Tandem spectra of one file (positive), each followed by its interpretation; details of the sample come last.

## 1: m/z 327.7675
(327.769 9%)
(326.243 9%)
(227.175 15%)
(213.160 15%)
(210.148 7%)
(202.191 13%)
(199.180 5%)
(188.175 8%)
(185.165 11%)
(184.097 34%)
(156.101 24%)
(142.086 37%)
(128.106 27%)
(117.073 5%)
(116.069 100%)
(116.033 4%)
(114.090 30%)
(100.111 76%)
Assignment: By mass alone: 116.069 C5H10NO2+, 100.111 C6H14N+. Eluted at 317 s.

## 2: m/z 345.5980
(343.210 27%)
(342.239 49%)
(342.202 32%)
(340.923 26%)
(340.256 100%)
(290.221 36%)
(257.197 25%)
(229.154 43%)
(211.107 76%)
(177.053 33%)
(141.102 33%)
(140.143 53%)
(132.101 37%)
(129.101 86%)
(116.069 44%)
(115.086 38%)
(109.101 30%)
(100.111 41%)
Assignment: By mass alone: 140.143 C9H18N+, 116.069 C5H10NO2+, 115.086 C5H11N2O+, 100.111 C6H14N+. Eluted at 342 s.

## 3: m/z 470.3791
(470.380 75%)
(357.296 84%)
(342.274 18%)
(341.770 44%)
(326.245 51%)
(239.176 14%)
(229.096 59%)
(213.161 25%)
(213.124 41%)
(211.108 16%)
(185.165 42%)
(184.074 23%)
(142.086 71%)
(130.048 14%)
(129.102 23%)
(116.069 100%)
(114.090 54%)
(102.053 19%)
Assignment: By mass alone: 116.069 C5H10NO2+, 102.053 C4H8NO2+. Eluted at 318 s.

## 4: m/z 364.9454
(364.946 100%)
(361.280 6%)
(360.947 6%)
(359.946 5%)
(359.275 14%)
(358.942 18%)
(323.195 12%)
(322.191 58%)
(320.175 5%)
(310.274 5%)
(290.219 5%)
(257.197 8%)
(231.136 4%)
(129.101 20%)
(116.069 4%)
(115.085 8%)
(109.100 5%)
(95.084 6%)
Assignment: By mass alone: 116.069 C5H10NO2+, 115.085 C5H11N2O+. Eluted at 343 s.

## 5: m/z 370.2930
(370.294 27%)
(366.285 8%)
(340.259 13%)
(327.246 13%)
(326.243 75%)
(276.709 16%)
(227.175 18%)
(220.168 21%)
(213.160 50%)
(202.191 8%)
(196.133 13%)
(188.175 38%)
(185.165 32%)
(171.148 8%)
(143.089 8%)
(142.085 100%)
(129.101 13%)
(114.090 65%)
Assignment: Tentative composition C21H40NO4+. (p = 0.72). Eluted at 332 s.
Annotated peaks: 370.294 = precursor; 196.133 = C11H18NO2+ loss of C10H22O2; 142.085 = C7H12NO2+; 114.090 = C6H12NO+

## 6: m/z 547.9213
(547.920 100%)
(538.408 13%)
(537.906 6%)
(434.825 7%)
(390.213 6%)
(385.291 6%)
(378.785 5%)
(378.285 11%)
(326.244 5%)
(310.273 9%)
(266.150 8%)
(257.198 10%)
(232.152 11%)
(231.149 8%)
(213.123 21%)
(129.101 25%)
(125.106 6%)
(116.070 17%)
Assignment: By mass alone: 116.070 C5H10NO2+. Eluted at 341 s.

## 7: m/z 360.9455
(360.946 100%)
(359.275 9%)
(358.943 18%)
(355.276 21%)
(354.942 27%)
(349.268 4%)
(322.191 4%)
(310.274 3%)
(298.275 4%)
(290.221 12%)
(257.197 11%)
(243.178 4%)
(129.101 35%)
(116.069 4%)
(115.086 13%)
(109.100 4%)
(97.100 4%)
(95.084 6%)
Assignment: By mass alone: 116.069 C5H10NO2+, 115.086 C5H11N2O+, 97.100 C7H13+. Eluted at 339 s.

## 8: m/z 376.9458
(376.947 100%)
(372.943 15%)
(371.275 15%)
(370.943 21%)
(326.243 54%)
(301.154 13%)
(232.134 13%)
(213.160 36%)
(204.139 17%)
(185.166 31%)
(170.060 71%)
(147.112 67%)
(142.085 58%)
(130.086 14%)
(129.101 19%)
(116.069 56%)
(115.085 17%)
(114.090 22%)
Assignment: By mass alone: 116.069 C5H10NO2+, 115.085 C5H11N2O+. Eluted at 329 s.

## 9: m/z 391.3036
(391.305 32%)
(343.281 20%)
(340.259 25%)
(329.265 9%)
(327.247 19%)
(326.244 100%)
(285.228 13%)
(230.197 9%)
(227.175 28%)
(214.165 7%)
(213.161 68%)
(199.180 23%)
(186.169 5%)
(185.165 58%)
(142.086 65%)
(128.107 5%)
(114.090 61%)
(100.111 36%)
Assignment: By mass alone: 100.111 C6H14N+. Candidate ion formulas, none certain: C22H39N4O2+, score 0.10. Eluted at 338 s.

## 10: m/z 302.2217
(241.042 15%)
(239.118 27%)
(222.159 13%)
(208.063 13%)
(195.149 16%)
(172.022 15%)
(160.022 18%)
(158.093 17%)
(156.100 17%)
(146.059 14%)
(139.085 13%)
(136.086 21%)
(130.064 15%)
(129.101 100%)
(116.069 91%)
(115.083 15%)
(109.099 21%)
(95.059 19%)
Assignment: No confident match or formula. Eluted at 336 s.

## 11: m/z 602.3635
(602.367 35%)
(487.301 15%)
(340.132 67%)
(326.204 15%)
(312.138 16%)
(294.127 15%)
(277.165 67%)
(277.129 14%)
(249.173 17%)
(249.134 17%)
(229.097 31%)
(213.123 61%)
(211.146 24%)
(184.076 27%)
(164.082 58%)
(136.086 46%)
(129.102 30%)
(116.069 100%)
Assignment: By mass alone: 116.069 C5H10NO2+. Eluted at 330 s.

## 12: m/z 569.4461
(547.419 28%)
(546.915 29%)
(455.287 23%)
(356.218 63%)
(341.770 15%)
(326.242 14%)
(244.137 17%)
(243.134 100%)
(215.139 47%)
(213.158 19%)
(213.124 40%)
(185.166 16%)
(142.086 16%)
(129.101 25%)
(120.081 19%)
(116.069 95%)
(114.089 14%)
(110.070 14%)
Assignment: By mass alone: 116.069 C5H10NO2+. Eluted at 319 s.

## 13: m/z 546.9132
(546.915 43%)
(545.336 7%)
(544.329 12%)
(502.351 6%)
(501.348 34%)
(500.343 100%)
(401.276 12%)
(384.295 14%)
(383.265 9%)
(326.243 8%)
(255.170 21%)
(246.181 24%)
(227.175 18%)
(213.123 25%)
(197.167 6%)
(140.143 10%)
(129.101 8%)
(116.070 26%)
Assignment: By mass alone: 140.143 C9H18N+, 116.070 C5H10NO2+. Eluted at 323 s.

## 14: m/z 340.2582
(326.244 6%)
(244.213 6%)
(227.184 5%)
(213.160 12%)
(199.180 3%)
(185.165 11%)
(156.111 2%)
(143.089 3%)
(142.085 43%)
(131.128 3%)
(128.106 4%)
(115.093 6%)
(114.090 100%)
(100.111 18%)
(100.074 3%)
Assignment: By mass alone: 100.111 C6H14N+. Candidate ion formulas, none certain: C18H34N3O3+, score 0.22. Eluted at 319 s.

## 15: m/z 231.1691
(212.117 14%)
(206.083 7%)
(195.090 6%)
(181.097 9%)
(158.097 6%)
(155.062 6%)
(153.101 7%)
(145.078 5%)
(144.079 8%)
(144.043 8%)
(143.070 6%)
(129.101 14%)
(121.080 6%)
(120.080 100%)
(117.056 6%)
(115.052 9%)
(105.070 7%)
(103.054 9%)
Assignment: Candidate ion formulas, none certain: C11H23N2O3+, score 0.27. Eluted at 322 s.

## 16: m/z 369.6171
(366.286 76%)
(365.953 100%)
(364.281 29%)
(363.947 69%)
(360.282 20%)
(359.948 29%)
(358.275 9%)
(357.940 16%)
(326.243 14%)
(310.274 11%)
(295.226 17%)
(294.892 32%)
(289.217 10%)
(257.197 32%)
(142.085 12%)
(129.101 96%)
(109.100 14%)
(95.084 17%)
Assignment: No annotation. Eluted at 337 s.

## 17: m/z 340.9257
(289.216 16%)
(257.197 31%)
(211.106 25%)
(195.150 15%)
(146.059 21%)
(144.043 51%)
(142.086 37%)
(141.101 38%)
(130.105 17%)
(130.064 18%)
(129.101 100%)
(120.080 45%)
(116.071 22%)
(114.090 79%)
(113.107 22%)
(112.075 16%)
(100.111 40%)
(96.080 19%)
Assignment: By mass alone: 116.071 C5H10NO2+, 113.107 C6H13N2+, 100.111 C6H14N+. Eluted at 335 s.

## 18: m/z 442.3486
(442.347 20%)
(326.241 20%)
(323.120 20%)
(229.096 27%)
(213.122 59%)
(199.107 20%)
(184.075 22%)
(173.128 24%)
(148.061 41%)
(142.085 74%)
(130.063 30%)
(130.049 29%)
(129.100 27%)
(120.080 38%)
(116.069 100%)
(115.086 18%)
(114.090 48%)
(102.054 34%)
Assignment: Tentative composition C25H48NO5+. This spectrum alone may not be enough to confirm it. (p = 0.62). Eluted at 327 s.
Annotated peaks: 442.347 = precursor; 148.061 = C5H10NO4+; 142.085 = C7H12NO2+; 130.063 = C9H8N+; 130.049 = C5H8NO3+; 120.080 = C8H10N+; 116.069 = C5H10NO2+; 114.090 = C6H12NO+; 102.054 = C4H8NO2+

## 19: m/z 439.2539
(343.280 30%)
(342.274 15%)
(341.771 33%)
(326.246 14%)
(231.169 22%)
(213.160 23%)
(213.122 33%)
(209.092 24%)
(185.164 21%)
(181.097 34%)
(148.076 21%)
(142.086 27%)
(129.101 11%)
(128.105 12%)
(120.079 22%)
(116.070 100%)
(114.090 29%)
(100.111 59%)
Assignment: Likely formula C21H34N4O6 ([M+H]+, ion C21H35N4O6+). (p = 0.75). Eluted at 313 s.
Annotated peaks: 231.169 = C11H23N2O3+; 213.122 = C10H17N2O3+; 209.092 = C10H13N2O3+; 185.164 = C10H21N2O+; 181.097 = C9H13N2O2+; 148.076 = C9H10NO+; 142.086 = C7H12NO2+; 128.105 = C7H14NO+; 120.079 = C8H10N+; 116.070 = C5H10NO2+; 114.090 = C6H12NO+; 100.111 = C6H14N+

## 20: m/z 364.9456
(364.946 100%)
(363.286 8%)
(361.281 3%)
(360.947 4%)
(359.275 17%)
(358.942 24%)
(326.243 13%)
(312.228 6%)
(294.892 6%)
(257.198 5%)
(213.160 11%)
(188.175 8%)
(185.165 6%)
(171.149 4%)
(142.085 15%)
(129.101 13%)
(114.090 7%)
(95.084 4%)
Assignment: Not annotated. Eluted at 321 s.

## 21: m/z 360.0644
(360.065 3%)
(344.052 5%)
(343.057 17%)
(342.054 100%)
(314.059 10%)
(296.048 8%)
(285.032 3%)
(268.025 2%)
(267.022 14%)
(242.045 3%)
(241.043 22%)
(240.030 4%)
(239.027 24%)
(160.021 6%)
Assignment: Likely Indolokine A8, O=C(O)CNC(=O)C1=NC(C(=O)O)=C(c2c[nH]c3ccccc23)SC1 (C16H13N3O5S, [M+H]+). Class: Carboxylic acids and derivatives. (p = 0.73). Eluted at 328 s.
Annotated peaks: 360.065 = precursor; 342.054 = C16H12N3O4S+ loss of H2O; 314.059 = C15H12N3O3S+ loss of CH2O2; 296.048 = C15H10N3O2S+ loss of CH2O2 + H2O; 241.043 = C13H9N2OS+ loss of C3H5NO4; 239.027 = C13H7N2OS+ loss of C3H7NO4; 160.021 = C9H6NS+
Possible structures for C16H13N3O5S [M+H]+ (probability): Indolokine A8, O=C(O)CNC(=O)C1=NC(C(=O)O)=C(c2c[nH]c3ccccc23)SC1 0.73; not listed 0.27

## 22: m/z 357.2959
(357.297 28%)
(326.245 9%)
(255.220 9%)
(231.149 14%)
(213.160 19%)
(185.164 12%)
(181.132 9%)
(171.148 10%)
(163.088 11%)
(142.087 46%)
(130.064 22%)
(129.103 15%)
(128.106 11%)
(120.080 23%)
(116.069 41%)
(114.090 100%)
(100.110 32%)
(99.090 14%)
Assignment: By mass alone: 116.069 C5H10NO2+, 100.110 C6H14N+, 99.090 C5H11N2+. Eluted at 317 s.

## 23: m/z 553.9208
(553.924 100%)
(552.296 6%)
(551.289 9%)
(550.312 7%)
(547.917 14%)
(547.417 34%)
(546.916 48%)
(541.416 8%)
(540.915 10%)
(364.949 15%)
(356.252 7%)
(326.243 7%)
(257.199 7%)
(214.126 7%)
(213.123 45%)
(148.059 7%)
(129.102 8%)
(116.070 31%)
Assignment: By mass alone: 116.070 C5H10NO2+. Eluted at 341 s.

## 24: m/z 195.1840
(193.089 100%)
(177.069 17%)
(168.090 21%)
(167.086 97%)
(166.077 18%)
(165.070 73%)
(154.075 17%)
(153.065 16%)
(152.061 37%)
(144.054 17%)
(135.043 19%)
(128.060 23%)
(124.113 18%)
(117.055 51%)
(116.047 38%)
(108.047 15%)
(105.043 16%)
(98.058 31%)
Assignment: Not annotated. Eluted at 336 s.

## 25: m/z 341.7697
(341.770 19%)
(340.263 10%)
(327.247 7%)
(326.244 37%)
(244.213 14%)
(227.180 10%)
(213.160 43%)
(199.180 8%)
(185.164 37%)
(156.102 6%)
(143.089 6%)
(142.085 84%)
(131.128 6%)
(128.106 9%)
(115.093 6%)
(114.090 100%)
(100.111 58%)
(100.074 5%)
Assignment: By mass alone: 131.128 C5H15N4+, 100.111 C6H14N+. Eluted at 316 s.

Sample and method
Organism: Photorhabdus or Xenorhabdus
Acquired on: impact
Preparation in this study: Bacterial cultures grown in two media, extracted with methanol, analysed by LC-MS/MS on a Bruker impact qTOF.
Extract: methanol
Method: Bruker impact qTOF LC-MS/MS
Material: bacterial culture extract
Study: PhotoXeno Thai screen
